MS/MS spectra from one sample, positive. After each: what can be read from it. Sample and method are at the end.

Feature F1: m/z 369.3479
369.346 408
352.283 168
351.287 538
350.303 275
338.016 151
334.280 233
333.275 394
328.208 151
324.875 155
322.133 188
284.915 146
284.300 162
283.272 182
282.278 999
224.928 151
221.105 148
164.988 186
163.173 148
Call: Best ion formula, uncertain: C22H45N2O2+. A better scan would help confirm this. Much of the strong signal is not assigned to this ion. RT = 547 s

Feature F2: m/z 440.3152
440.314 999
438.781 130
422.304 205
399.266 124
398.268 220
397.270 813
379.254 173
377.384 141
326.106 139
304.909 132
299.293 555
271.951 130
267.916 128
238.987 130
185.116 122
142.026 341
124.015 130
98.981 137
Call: Best ion formula, uncertain: C21H47NO6P+. RT = 557 s

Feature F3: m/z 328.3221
328.318 999 C20H42NO2+ precursor
311.311 296
310.310 858 C20H40NO+
302.918 73
301.068 60
290.230 62
289.167 58
285.278 113 C18H37O2+
282.277 74 C18H36NO+
248.937 55
247.899 77
233.004 72
174.951 76
160.886 60
142.080 74
101.077 70
100.080 102
86.062 62 C4H8NO+
Call: C20H42NO2+; most likely C20H41NO2 as [M+H]+. No structure assigned. RT = 560 s.
Possible structures for C20H41NO2 [M+H]+ (probability): N,N-Dimethylsphingosine, CCCCCCCCCCCCCC=CC(O)C(CO)N(C)C (0.10); 6-(tetradecylamino)hexanoic acid, CCCCCCCCCCCCCCNCCCCCC(=O)O (0.05); none of these (0.85)

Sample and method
Source given for the study: mixed oral bacterial isolates
Instrument: maXis
Preparation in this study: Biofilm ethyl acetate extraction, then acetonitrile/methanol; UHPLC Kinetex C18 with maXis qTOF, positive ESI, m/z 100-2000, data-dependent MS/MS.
Material: biofilm extract
Title: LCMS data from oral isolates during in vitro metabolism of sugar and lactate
Keywords: oral bacteria
